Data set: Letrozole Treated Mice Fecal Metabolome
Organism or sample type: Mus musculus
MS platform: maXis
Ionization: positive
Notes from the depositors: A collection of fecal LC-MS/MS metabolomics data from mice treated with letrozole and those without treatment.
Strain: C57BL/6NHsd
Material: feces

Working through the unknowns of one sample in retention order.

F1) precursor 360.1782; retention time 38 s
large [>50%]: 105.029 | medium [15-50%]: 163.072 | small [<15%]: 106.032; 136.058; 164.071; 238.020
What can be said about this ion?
The ion is C20H26NO5+. This scan alone may not settle the call. Some main peaks are unassigned, so the spectrum may be mixed.

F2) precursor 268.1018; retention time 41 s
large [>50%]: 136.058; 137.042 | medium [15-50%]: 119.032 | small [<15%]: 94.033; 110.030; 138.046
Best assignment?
[M+H]+ of C10H13N5O4, probably Adenosine, Nc1ncnc2c1ncn2C1OC(CO)C(O)C1O. (p = 0.83).
Structure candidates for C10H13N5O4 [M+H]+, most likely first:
- Adenosine, Nc1ncnc2c1ncn2C1OC(CO)C(O)C1O: 0.83
- something else: 0.17
Peak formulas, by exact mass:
- 119.032 C4H7O4+

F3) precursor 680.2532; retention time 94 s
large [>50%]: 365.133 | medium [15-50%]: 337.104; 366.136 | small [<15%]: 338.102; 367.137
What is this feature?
Candidate ion formulas, none certain: C32H42NO15+ (83% of fragment height). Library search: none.

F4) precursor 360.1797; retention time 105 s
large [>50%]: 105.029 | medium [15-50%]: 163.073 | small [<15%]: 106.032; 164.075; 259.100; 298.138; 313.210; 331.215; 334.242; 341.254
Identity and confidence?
Ion formula probably C20H26NO5+. This scan alone may not settle the call. Some main peaks are unassigned, so the spectrum may be mixed.

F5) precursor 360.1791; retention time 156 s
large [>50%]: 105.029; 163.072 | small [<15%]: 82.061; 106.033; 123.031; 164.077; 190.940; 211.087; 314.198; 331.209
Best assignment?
Ion formula probably C20H26NO5+. Some main peaks are unassigned, so the spectrum may be mixed.

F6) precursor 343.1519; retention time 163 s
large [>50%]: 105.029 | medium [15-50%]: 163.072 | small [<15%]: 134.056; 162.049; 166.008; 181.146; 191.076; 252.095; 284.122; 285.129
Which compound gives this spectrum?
The ion is C20H23O5+. This scan alone may not settle the call. Some main peaks are unassigned, so the spectrum may be mixed.

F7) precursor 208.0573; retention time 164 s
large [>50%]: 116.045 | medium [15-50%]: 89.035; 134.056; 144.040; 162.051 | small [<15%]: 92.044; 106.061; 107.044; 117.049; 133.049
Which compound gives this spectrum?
Precursor loses CH2O2 to 162.051, CH2O2 + H2O to 144.040, C2H2O3 to 134.056. Candidate ion formulas, none certain: C8H11NNaO4+ (68% of fragment height). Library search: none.

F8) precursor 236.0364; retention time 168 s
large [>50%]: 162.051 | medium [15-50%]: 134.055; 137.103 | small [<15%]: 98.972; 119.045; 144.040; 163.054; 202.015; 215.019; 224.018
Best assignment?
Ion formula probably C11H10NO3S+. Some main peaks are unassigned, so the spectrum may be mixed.

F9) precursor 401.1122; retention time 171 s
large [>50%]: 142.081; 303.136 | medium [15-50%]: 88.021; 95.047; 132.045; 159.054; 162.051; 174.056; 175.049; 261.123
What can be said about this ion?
Ion formula probably C13H26N2O8PS+. (p = 0.56).
Structure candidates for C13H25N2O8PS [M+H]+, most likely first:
- S-acetylphosphopantotheine, CC(=O)SCCNC(=O)CCNC(=O)C(O)C(C)(C)COP(=O)(O)O: 0.39
- something else: 0.61
Peak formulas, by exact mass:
- 303.136 C13H23N2O4S+ (H3PO4 lost)
- 174.056 C7H12NO2S+
- 95.047 C6H7O+
- 88.021 C3H6NS+

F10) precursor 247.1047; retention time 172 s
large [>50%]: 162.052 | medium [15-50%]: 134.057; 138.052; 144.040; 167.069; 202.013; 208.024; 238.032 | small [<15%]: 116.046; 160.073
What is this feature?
Ion formula probably C11H16N2NaO3+. (p = 0.53).
Peak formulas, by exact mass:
- 167.069 C9H11O3+ (C2H5N2Na lost)
- 162.052 C9H8NO2+ (C2H8NNaO lost)
- 160.073 C8H11NNaO+ (C3H5NO2 lost)
- 144.040 C7H7NNaO+
- 138.052 C5H9NNaO2+
- 134.057 C8H8NO+
- 116.046 C6H7NNa+

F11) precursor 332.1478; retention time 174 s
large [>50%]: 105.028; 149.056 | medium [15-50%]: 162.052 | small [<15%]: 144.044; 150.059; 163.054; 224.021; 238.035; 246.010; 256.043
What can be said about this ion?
Ion formula probably C18H22NO5+. Another ion of the same compound would help confirm this. Some main peaks are unassigned, so the spectrum may be mixed.

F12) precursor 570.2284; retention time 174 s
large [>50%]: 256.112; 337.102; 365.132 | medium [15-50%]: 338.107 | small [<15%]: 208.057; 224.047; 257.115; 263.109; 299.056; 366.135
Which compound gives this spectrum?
Candidate ion formulas, none certain: C28H37NNaO10+ (94% of fragment height). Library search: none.

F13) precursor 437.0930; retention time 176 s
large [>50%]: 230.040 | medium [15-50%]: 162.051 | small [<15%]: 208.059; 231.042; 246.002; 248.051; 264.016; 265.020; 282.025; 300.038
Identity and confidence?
Ion formula probably C20H18N2NaO8+. (p = 0.87).
Peak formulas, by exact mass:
- 230.040 C10H9NNaO4+
- 208.059 C10H10NO4+
- 162.051 C7H9NNaO2+

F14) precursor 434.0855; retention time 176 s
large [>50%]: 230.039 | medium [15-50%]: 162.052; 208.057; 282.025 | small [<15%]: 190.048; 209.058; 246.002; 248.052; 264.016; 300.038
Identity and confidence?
Candidate ion formulas, none certain: C15H20N3O10S+ (98% of fragment height). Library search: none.

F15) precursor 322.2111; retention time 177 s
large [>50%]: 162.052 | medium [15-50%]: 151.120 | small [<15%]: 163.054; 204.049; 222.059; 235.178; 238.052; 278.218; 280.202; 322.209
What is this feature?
Ion formula probably C17H28N3O3+. (p = 0.65).
Peak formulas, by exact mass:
- 322.209 precursor
- 278.218 C16H28N3O+ (CO2 lost)
- 235.178 C14H23N2O+ (C3H5NO2 lost)
- 162.052 C9H8NO2+

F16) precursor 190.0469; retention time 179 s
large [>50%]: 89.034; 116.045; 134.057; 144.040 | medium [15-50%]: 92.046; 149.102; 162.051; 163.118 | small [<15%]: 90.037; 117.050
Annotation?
Likely formula C8H9NO3 ([M+Na]+, ion C8H9NNaO3+). (p = 0.90).
Structure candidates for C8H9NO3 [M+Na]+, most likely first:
- 4-hydroxy-l-phenylglycine, NC(C(=O)O)c1ccc(O)cc1: 0.10
- something else: 0.90
Peak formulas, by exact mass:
- 162.051 C7H9NNaO2+ (CO lost)
- 144.040 C7H7NNaO+ (CH2O2 lost)
- 116.045 C6H7NNa+ (C2H2O3 lost)
- 92.046 C4H7NNa+ (C4H2O3 lost)

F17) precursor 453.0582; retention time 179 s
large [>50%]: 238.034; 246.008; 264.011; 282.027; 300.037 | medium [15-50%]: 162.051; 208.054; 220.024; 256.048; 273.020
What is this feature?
Candidate ion formulas, none certain: C18H17N2O10S+ (86% of fragment height). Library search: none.

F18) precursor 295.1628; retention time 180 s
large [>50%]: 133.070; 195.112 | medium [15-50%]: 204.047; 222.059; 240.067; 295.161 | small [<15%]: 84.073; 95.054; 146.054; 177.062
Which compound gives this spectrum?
No formula scored well. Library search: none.

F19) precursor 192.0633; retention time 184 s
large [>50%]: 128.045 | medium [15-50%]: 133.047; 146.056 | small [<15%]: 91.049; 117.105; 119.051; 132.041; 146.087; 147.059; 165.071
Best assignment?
Ion formula probably C8H11NNaO3+. Another ion of the same compound would help confirm this. (p = 0.61).
Peak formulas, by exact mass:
- 146.056 C7H9NNaO+ (CH2O2 lost)
- 132.041 C6H7NNaO+ (C2H4O2 lost)
- 128.045 C7H7NNa+ (CH2O2 + H2O lost)

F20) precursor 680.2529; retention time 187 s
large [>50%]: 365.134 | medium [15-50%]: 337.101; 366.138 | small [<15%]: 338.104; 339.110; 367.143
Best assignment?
Candidate ion formulas, none certain: C32H42NO15+ (94% of fragment height). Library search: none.

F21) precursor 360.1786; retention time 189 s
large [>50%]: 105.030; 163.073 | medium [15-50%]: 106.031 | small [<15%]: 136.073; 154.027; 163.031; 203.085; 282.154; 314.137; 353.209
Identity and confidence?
Ion formula probably C20H26NO5+. Some main peaks are unassigned, so the spectrum may be mixed.

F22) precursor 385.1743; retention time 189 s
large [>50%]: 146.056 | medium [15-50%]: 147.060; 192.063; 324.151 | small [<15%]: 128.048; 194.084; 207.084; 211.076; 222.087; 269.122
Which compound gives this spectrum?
Likely formula C21H24N2O5 ([M+H]+, ion C21H25N2O5+). (p = 0.77).
Peak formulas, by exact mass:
- 192.063 C10H10NO3+
- 128.048 C9H6N+

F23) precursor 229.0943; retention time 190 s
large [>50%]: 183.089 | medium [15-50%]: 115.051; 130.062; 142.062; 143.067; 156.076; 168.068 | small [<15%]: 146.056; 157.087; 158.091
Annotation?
Ion formula probably C11H14N2NaO2+. This scan alone may not settle the call.

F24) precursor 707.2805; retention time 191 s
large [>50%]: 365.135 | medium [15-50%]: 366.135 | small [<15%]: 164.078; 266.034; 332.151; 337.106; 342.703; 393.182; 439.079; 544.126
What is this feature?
Tentatively Di(propylene glycol) dibenzoate, CC(COCC(C)OC(=O)c1ccccc1)OC(=O)c1ccccc1 or a related isomer (C20H22O5, [2M+Na]+). Another ion of the same compound would help confirm this. (p = 0.54).
Peak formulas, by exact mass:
- 439.079 C26H15O7+
- 365.135 C22H21O5+

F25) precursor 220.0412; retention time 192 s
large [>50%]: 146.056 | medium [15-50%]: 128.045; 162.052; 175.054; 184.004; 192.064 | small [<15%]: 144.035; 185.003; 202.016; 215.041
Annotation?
Ion formula probably C11H10NO2S+. This scan alone may not settle the call. Some main peaks are unassigned, so the spectrum may be mixed.

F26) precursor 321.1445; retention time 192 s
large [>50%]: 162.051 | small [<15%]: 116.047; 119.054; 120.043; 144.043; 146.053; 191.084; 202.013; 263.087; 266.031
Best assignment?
Ion formula probably C16H21N2O5+. (p = 0.57).
Peak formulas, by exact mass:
- 263.087 C14H15O5+ (C2H6N2 lost)
- 191.084 C15H11+
- 144.043 C9H6NO+
- 120.043 C7H6NO+
- 116.047 C8H6N+

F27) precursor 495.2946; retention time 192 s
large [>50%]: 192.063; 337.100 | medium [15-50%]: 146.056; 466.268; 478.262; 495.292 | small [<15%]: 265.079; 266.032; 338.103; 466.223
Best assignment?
Likely formula C28H38N4O4 ([M+H]+, ion C28H39N4O4+). This scan alone may not settle the call. (p = 0.85).
Structure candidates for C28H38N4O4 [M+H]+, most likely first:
- O=C1CC2NCCCNCCCCN(CCCN1)C(=O)CCc1ccc(O)c(c1)Oc1ccc2cc1 (in silico): 0.11
- O=C1CC2NCCCNCCCCN(CCCN1)C(=O)C(Cc1ccc(O)cc1)c1cc2ccc1O (in silico): 0.03
- something else: 0.86
Peak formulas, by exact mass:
- 495.292 precursor
- 478.262 C28H36N3O4+ (NH3 lost)
- 466.268 C27H36N3O4+ (CH3N lost)
- 337.100 C18H15N3O4+•
- 192.063 C10H10NO3+

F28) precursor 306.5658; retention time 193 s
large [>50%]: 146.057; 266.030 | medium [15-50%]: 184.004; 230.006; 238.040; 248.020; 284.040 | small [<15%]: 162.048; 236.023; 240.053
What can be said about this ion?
No formula scored well. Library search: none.

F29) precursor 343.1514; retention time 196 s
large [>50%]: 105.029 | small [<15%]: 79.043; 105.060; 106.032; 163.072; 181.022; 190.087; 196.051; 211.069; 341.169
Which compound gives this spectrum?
The ion is C20H23O5+. This scan alone may not settle the call. Some main peaks are unassigned, so the spectrum may be mixed.

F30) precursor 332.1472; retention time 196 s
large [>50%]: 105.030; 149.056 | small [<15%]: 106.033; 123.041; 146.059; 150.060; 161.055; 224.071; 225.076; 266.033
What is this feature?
Ion formula probably C18H22NO5+. Another ion of the same compound would help confirm this. Some main peaks are unassigned, so the spectrum may be mixed.
